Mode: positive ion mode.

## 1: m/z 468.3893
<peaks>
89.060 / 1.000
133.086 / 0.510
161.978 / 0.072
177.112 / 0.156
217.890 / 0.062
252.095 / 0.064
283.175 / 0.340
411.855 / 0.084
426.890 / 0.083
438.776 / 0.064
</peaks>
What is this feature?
Likely formula C24H50O7 ([M+NH4]+, ion C24H54NO7+). Observed at 365 s.
Chance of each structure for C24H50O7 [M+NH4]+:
  15% Hexaethylene glycol monododecyl ether, CCCCCCCCCCCCOCCOCCOCCOCCOCCOCCO
  5% CCCCCCCCCCC(C)OCCOCCOCCOCCOCCOCCO (in silico)
  4% CCCCCCCC(CCCC)OCCOCCOCCOCCOCCOCCO
  76% none of these
Peaks:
  283.175 C12H27O7+

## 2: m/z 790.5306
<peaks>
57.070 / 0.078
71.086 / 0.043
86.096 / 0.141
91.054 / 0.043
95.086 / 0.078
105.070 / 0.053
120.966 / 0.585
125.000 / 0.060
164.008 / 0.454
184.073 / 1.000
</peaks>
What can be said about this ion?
By mass alone: 105.070 C8H9+, 95.086 C7H11+, 86.096 C5H12N+, 57.070 C4H9+. Observed at 367 s.

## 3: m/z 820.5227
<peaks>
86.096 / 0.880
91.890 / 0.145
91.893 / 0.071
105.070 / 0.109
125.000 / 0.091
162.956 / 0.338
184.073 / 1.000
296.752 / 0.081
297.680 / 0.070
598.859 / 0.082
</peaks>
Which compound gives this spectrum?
Best ion formula, uncertain: C42H81KNNaO8P+. Another ion of the same compound would help confirm this. Observed at 370 s.
Peaks:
  86.096 C5H12N+
  105.070 C8H9+

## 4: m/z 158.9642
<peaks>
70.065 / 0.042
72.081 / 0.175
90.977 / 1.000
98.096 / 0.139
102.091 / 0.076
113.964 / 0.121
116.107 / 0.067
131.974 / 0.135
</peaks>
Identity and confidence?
Reads as inorganic or metal-containing ion. A better scan would help confirm this. Observed at 371 s.

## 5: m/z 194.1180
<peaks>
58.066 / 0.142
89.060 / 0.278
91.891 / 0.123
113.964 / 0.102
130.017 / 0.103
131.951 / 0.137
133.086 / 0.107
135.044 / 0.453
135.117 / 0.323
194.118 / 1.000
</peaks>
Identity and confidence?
Best ion formula, uncertain: C11H16NO2+. Observed at 371 s.
Chance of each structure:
  30% (3-carboxyphenyl)methyl-trimethylazanium, C[N+](C)(C)Cc1cccc(C(=O)O)c1 as [M]+
  17% (4-carboxyphenyl)methyl-trimethylazanium, C[N+](C)(C)Cc1ccc(C(=O)O)cc1 as [M]+
  7% 1,3-Benzodioxolylbutanamine, CCC(N)Cc1ccc2c(c1)OCO2 as [M+H]+
  46% none of these
Peaks:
  58.066 C3H8N+
  135.044 C8H7O2+
  135.117 C10H15+
  194.118 precursor

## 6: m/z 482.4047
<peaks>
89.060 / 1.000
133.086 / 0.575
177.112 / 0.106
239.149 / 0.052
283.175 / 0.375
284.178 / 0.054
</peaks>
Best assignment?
Likely formula C25H52O7 ([M+NH4]+, ion C25H56NO7+). Likely class: Organooxygen compounds. Observed at 372 s.
Chance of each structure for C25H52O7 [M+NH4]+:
  27% CCCCCCCCCCCCCOCCOCCOCCOCCOCCOCCO
  8% CCCCCCCCCCCC(C)OCCOCCOCCOCCOCCOCCO (in silico)
  65% none of these
Peaks:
  239.149 C10H23O6+
  283.175 C12H27O7+

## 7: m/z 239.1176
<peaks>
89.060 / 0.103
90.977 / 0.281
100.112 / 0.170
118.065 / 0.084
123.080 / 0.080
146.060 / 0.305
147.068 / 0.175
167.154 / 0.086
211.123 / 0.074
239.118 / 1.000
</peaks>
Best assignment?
Best ion formula, uncertain: C15H15N2O+. This spectrum alone may not be enough to confirm it. Observed at 373 s.
Peaks:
  118.065 C8H8N+
  123.080 C8H11O+
  146.060 C9H8NO+
  147.068 C9H9NO+•
  211.123 C14H15N2+
  239.118 precursor

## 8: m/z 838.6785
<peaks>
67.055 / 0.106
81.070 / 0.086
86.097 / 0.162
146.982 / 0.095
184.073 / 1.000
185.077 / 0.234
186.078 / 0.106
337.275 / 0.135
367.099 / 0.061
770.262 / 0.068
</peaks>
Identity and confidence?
By mass alone: 86.097 C5H12N+, 81.070 C6H9+, 67.055 C5H7+. Observed at 375 s.

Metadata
Organism or sample type: Mus sp.
Acquired on: Q Exactive
This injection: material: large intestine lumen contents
Study: Mice GI lumen contents
MassIVE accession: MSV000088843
